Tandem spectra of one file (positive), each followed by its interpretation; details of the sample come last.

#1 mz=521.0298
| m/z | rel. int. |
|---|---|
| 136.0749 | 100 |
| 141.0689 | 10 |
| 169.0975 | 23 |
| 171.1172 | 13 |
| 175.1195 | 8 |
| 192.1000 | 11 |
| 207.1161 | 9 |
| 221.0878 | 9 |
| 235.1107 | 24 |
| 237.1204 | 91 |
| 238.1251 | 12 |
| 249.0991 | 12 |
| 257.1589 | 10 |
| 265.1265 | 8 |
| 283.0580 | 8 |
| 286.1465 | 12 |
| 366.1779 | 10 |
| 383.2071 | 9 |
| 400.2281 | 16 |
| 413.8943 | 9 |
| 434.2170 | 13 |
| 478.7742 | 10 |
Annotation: Small ions: 171.1172 C13H15+. No confident formula. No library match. Elutes at 2.9 min.

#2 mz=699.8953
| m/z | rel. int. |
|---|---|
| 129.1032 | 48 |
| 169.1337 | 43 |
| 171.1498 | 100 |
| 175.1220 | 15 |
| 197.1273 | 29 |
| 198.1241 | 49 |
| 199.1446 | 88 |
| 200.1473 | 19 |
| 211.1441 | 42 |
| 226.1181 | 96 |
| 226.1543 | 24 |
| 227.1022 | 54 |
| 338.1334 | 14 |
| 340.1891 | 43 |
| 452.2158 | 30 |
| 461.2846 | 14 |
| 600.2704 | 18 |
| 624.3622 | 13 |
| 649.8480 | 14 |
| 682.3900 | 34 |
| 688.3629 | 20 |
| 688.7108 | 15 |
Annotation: Small ions: 171.1498 C9H19N2O+, 129.1032 C6H13N2O+. No confident formula. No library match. Elutes at 3.6 min.

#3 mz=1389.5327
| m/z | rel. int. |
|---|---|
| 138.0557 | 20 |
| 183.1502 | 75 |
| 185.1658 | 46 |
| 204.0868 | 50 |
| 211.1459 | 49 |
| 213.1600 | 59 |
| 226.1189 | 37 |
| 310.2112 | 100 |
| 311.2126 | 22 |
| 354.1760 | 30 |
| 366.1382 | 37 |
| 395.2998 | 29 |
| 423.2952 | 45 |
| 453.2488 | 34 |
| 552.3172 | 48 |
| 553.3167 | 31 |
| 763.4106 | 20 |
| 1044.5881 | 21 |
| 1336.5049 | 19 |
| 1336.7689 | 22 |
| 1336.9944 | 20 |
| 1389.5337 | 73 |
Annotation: Small ions: 138.0557 C7H8NO2+. No confident formula. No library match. Elutes at 4.5 min.

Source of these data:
Source: Homo sapiens
Acquired on: maXis
Sample: material: breast milk; clinical group: healthy; method: positive ESI, C18 RP-UPLC, maXis Impact, 10 uL injection; extract: methanol-water (4:1)
Tags: breast milk, GNPS, SEED CMI
